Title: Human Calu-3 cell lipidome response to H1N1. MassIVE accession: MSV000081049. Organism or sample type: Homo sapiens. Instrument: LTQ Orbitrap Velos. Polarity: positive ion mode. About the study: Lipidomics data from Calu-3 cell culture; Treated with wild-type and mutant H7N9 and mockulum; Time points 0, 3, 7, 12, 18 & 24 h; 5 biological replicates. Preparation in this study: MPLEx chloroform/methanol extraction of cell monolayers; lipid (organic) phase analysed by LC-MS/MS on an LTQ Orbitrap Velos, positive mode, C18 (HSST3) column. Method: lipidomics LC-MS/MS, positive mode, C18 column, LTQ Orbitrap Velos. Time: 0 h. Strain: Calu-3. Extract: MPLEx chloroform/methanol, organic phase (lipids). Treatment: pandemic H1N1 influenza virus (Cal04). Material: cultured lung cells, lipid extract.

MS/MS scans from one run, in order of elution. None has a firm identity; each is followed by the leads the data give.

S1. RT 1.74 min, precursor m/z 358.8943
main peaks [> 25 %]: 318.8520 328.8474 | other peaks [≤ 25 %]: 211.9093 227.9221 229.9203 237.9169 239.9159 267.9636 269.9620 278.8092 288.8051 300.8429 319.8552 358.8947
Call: Likely inorganic or metal-containing ion. (p = 0.80)

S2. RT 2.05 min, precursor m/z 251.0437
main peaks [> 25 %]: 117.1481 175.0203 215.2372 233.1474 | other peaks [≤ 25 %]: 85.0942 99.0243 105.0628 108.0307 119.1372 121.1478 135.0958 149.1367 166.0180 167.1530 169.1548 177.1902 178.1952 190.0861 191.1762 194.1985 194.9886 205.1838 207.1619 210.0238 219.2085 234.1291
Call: Likely inorganic or metal-containing ion. A better scan would help confirm this. (p = 0.78)

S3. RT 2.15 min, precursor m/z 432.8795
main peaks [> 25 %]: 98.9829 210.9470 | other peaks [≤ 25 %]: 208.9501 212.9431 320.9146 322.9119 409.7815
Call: Likely inorganic or metal-containing ion. (p = 0.80)

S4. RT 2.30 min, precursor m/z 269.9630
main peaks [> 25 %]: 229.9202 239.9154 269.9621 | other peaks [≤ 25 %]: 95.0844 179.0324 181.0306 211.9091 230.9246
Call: Likely inorganic or metal-containing ion. (p = 0.80)

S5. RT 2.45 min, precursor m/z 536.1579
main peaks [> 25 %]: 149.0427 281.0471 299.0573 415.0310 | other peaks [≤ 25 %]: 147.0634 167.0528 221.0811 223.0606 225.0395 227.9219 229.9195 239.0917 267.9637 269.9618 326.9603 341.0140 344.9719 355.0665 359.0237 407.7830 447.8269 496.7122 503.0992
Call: Likely siloxane background ion. (p = 0.95)

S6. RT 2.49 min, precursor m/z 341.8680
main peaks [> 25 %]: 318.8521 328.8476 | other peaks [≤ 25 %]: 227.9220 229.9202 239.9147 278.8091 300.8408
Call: Likely inorganic or metal-containing ion. (p = 0.80)

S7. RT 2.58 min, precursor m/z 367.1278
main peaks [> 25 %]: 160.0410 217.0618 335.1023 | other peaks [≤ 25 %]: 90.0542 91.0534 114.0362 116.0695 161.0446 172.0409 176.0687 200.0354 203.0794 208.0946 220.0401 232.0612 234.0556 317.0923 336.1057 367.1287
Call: Precursor loses CH4O to 335.1023. Small ions: 90.0542 C3H8NO2+. Tentative formulas, best first: C12H23N4O7S+ (91% of fragment height). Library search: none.

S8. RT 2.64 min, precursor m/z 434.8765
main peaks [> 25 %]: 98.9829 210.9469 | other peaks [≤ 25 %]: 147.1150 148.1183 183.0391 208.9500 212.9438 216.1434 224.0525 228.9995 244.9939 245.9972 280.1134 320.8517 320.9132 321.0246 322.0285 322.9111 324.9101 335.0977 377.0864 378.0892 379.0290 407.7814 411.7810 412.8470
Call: Likely inorganic or metal-containing ion. (p = 0.80)

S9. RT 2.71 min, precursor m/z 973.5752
main peaks [> 25 %]: 375.1665 431.2279 [C21H35O9+] | other peaks [≤ 25 %]: 319.1044 [C17H16N2NaO3+] 487.2885
Call: Best ion formula, uncertain: C54H82N2NaO12+. A better scan would help confirm this. (p = 0.69)

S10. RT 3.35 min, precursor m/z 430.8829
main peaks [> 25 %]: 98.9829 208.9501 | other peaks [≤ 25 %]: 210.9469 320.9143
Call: Likely inorganic or metal-containing ion. (p = 0.80)

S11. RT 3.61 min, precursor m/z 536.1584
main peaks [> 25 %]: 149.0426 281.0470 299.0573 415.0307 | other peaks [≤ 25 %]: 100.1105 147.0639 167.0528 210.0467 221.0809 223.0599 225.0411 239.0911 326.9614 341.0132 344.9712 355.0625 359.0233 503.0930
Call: Likely siloxane background ion. (p = 0.95)

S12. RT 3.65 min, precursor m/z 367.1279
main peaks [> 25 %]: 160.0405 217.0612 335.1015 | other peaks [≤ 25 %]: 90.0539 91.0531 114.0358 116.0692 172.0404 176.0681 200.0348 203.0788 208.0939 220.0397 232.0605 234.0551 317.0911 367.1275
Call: Precursor loses CH4O to 335.1015. Tentative formulas, best first: C12H23N4O7S+ (91% of fragment height). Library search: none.

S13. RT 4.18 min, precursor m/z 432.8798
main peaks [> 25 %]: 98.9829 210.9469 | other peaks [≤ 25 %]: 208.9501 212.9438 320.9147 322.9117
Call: Likely inorganic or metal-containing ion. (p = 0.80)

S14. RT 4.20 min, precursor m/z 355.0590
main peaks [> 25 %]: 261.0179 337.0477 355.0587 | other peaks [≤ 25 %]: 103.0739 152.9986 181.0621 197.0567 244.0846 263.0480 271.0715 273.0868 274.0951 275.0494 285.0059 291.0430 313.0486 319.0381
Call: Precursor loses H2O to 337.0477, 2 H2O to 319.0381. Tentative formulas, best first: C14H15N2O7S+ (88% of fragment height). If right, neutral C14H14N2O7S, [M+H]+. Assuming C14H15N2O7S+: fragments: 337.0477 C14H13N2O6S+, 319.0381 C14H11N2O5S+, 313.0486 C12H13N2O6S+, 291.0430 C13H11N2O4S+, 285.0059 C11H9O7S+, 273.0868 C14H13N2O4+, 271.0715 C14H11N2O4+, 261.0179 C8H9N2O6S+. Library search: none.

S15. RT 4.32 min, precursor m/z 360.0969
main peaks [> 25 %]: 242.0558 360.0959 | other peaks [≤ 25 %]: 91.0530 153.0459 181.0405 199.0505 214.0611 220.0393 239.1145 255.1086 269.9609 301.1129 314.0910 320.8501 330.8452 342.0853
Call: No confident formula. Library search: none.

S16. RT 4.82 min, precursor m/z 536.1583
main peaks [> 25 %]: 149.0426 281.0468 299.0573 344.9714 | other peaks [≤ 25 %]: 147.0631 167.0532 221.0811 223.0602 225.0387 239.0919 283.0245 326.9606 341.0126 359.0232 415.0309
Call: Likely siloxane background ion. (p = 0.95)

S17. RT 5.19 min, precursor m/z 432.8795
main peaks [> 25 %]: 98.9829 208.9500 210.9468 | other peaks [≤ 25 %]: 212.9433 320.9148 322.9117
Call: Likely inorganic or metal-containing ion. (p = 0.80)

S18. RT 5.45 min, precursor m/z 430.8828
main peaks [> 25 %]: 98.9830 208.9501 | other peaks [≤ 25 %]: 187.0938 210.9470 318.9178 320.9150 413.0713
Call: Likely inorganic or metal-containing ion. (p = 0.80)

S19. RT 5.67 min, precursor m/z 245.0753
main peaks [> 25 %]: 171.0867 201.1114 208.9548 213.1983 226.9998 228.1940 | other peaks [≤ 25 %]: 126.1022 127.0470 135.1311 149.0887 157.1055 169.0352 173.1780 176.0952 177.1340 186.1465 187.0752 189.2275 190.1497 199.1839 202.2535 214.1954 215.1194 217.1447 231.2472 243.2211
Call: Small ions: 171.0867 C6H11N4O2+. No confident formula. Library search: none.
